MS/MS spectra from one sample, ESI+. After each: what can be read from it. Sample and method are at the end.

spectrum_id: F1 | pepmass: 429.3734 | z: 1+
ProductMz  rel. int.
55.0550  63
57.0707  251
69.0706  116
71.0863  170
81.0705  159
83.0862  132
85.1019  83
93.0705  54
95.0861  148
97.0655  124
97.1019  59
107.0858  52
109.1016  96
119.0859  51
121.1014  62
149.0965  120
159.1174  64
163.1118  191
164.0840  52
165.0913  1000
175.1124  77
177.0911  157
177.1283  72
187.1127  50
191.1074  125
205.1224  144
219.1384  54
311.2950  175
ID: Fragments with one fitting formula: 165.0913 C10H13O2+, 163.1118 C11H15O+, 159.1174 C12H15+, 149.0965 C10H13O+, 121.1014 C9H13+, 119.0859 C9H11+, 109.1016 C8H13+, 107.0858 C8H11+, 95.0861 C7H11+, 93.0705 C7H9+, 81.0705 C6H9+. Retention time: 8.5 min.

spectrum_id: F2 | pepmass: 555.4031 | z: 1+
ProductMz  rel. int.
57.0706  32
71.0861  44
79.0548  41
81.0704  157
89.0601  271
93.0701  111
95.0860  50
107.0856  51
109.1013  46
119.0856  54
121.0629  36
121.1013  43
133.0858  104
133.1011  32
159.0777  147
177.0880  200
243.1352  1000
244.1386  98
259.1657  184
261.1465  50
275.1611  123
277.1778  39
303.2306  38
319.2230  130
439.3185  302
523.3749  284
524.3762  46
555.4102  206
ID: Fragments with one fitting formula: 133.0858 C6H13O3+, 119.0856 C9H11+, 107.0856 C8H11+, 93.0701 C7H9+, 89.0601 C4H9O2+, 81.0704 C6H9+. Retention time: 8.3 min.

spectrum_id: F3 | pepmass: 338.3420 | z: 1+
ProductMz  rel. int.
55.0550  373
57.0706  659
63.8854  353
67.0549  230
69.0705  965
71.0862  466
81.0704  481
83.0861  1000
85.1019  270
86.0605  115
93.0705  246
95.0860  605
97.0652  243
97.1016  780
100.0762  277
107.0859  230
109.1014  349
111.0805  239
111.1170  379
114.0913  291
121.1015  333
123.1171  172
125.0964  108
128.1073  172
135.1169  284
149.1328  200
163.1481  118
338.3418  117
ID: Fragments with one fitting formula: 135.1169 C10H15+, 128.1073 C7H14NO+, 125.0964 C8H13O+, 123.1171 C9H15+, 121.1015 C9H13+, 114.0913 C6H12NO+, 111.1170 C8H15+, 111.0805 C7H11O+, 109.1014 C8H13+, 107.0859 C8H11+, 100.0762 C5H10NO+, 97.1016 C7H13+, 97.0652 C6H9O+, 95.0860 C7H11+, 93.0705 C7H9+, 86.0605 C4H8NO+, 83.0861 C6H11+, 81.0704 C6H9+, 71.0862 C5H11+, 69.0705 C5H9+. Retention time: 8.5 min.

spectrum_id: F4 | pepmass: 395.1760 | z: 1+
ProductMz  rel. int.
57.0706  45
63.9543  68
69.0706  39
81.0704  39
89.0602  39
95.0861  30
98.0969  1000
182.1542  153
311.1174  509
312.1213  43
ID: Fragments with one fitting formula: 98.0969 C6H12N+. Retention time: 8.5 min.

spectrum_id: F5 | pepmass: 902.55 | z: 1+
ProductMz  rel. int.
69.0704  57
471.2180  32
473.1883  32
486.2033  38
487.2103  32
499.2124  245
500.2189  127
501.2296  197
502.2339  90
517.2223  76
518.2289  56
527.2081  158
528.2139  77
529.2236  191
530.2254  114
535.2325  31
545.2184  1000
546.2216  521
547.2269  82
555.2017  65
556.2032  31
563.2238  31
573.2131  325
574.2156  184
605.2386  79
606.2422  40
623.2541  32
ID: Likely formula C55H72N4O7 ([M+H]+, ion C55H73N4O7+). The selected precursor is its M+1 isotope peak. Retention time: 8.5 min.

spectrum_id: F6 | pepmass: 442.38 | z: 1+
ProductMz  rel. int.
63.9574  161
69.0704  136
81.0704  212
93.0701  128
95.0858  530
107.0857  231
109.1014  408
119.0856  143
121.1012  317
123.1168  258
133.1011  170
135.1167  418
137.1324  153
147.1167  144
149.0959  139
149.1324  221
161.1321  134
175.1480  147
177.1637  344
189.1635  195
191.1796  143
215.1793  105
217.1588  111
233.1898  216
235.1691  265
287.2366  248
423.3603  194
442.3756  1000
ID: Fragments with one fitting formula: 161.1321 C12H17+, 149.1324 C11H17+, 149.0959 C10H13O+, 147.1167 C11H15+, 137.1324 C10H17+, 135.1167 C10H15+, 133.1011 C10H13+, 123.1168 C9H15+, 121.1012 C9H13+, 119.0856 C9H11+, 109.1014 C8H13+, 107.0857 C8H11+, 95.0858 C7H11+, 93.0701 C7H9+, 81.0704 C6H9+, 69.0704 C5H9+. Retention time: 8.3 min.

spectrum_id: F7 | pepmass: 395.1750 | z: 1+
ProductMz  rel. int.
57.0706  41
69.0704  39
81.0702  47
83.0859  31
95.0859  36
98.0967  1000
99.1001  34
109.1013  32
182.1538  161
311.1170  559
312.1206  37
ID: Fragments with one fitting formula: 98.0967 C6H12N+. Retention time: 8.5 min.

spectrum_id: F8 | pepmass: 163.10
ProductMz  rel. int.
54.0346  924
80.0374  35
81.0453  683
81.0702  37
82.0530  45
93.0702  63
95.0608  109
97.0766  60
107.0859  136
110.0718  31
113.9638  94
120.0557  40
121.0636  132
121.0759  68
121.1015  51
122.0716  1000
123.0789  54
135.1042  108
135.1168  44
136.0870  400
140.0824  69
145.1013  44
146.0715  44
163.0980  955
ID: Fragments with one fitting formula: 122.0716 C6H8N3+, 121.1015 C9H13+, 107.0859 C8H11+, 95.0608 C5H7N2+, 93.0702 C7H9+, 81.0453 C4H5N2+. Retention time: 8.5 min.

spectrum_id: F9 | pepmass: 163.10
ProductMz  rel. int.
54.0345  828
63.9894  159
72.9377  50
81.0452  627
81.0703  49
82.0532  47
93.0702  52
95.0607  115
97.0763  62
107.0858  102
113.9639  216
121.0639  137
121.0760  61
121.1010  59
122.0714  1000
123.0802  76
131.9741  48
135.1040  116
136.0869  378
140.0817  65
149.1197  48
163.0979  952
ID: Fragments with one fitting formula: 123.0802 C8H11O+, 121.1010 C9H13+, 107.0858 C8H11+, 95.0607 C5H7N2+, 93.0702 C7H9+, 81.0452 C4H5N2+. Retention time: 8.4 min.

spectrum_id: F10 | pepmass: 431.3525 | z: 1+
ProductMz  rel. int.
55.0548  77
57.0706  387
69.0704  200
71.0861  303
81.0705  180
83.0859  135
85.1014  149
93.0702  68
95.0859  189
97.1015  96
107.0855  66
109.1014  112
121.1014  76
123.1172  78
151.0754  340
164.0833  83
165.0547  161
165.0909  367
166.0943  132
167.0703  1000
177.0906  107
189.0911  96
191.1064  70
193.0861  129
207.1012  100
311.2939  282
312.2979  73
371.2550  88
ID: Fragments with one fitting formula: 123.1172 C9H15+, 121.1014 C9H13+, 109.1014 C8H13+, 107.0855 C8H11+, 97.1015 C7H13+, 95.0859 C7H11+, 93.0702 C7H9+, 85.1014 C6H13+, 83.0859 C6H11+, 81.0705 C6H9+, 71.0861 C5H11+, 69.0704 C5H9+, 55.0548 C4H7+. Retention time: 8.5 min.

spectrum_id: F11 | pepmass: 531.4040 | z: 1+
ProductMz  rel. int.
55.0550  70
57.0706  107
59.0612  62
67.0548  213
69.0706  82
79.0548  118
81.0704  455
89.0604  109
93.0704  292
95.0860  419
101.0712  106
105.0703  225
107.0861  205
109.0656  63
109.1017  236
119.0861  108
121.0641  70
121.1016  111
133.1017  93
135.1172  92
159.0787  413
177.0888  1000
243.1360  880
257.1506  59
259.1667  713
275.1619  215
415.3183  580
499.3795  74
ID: Fragments with one fitting formula: 135.1172 C10H15+, 133.1017 C10H13+, 121.1016 C9H13+, 119.0861 C9H11+, 109.1017 C8H13+, 107.0861 C8H11+, 105.0703 C8H9+, 101.0712 C4H9N2O+, 95.0860 C7H11+, 93.0704 C7H9+, 81.0704 C6H9+, 79.0548 C6H7+, 67.0548 C5H7+. Retention time: 8.5 min.

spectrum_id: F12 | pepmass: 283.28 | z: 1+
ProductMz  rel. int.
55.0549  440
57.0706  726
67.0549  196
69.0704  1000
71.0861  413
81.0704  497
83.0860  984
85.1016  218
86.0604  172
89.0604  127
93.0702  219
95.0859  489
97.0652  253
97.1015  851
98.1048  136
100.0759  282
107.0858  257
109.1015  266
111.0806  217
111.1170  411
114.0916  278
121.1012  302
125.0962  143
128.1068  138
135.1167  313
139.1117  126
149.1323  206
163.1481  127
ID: Fragments with one fitting formula: 83.0860 C6H11+, 81.0704 C6H9+, 71.0861 C5H11+, 69.0704 C5H9+. Retention time: 8.5 min.

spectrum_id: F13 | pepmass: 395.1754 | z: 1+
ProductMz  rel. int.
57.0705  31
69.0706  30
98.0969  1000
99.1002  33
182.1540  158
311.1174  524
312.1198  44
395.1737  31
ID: Fragments with one fitting formula: 98.0969 C6H12N+. Retention time: 8.4 min.

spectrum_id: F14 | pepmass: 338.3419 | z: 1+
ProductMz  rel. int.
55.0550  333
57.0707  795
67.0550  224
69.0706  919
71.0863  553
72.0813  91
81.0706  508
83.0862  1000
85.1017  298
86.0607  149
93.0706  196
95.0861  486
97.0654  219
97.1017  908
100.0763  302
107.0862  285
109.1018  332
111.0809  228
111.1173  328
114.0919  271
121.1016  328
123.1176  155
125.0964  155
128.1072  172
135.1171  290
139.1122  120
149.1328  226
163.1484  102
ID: Fragments with one fitting formula: 139.1122 C9H15O+, 135.1171 C10H15+, 128.1072 C7H14NO+, 125.0964 C8H13O+, 121.1016 C9H13+, 114.0919 C6H12NO+, 111.1173 C8H15+, 111.0809 C7H11O+, 109.1018 C8H13+, 107.0862 C8H11+, 100.0763 C5H10NO+, 97.1017 C7H13+, 97.0654 C6H9O+, 95.0861 C7H11+, 86.0607 C4H8NO+, 85.1017 C6H13+, 83.0862 C6H11+, 72.0813 C4H10N+. Retention time: 8.4 min.

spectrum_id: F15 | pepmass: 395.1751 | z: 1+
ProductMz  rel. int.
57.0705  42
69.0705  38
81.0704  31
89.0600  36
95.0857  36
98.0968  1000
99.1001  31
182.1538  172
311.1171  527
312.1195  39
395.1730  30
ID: Fragments with one fitting formula: 98.0968 C6H12N+. Retention time: 8.4 min.

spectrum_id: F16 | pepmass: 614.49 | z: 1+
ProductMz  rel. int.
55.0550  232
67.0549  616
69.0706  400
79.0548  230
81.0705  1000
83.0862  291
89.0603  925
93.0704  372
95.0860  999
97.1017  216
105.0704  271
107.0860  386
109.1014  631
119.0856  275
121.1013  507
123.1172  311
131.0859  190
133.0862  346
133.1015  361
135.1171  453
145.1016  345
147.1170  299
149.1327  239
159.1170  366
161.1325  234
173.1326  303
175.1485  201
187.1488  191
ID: Fragments with one fitting formula: 173.1326 C13H17+, 161.1325 C12H17+, 159.1170 C12H15+, 149.1327 C11H17+, 147.1170 C11H15+, 145.1016 C11H13+, 135.1171 C10H15+, 133.1015 C10H13+, 133.0862 C6H13O3+, 131.0859 C10H11+, 123.1172 C9H15+, 121.1013 C9H13+, 119.0856 C9H11+, 109.1014 C8H13+, 107.0860 C8H11+, 105.0704 C8H9+, 97.1017 C7H13+, 95.0860 C7H11+, 93.0704 C7H9+, 89.0603 C4H9O2+, 81.0705 C6H9+, 79.0548 C6H7+. Retention time: 8.5 min.

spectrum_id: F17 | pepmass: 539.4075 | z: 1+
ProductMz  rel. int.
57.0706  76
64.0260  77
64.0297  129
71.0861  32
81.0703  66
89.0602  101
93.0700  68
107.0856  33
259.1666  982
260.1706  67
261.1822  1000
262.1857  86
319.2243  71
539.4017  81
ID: Fragments with one fitting formula: 93.0700 C7H9+, 89.0602 C4H9O2+, 81.0703 C6H9+. Retention time: 8.3 min.

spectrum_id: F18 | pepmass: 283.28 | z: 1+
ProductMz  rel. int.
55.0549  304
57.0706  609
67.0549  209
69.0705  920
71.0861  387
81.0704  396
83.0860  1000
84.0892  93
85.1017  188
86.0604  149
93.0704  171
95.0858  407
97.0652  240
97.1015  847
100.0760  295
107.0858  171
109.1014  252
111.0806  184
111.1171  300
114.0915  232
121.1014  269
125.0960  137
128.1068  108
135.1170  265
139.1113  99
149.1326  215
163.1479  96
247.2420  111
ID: Fragments with one fitting formula: 83.0860 C6H11+, 81.0704 C6H9+, 71.0861 C5H11+, 69.0705 C5H9+. Retention time: 8.4 min.

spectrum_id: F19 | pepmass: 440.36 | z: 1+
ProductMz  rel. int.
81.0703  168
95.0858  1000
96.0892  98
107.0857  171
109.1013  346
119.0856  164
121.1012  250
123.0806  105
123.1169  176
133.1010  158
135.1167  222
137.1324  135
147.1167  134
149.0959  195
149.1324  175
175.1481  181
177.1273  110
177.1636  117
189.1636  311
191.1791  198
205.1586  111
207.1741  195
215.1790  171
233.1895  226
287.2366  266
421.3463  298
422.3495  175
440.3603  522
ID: Tentative composition C30H47O2+. The selected precursor is its M+1 isotope peak. Retention time: 8.3 min.

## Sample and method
Sample origin: Euphorbiaceae
Mass spectrometer: Q-Exactive Plus
Preparation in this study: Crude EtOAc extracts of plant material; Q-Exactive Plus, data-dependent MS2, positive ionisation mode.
Setting: New Caledonia
Material: plant crude extract
Method: Q-Exactive Plus, ddMS2, positive mode
Extract: ethyl acetate
Dataset: New Caledonian Euphorbiaceae part1
MassIVE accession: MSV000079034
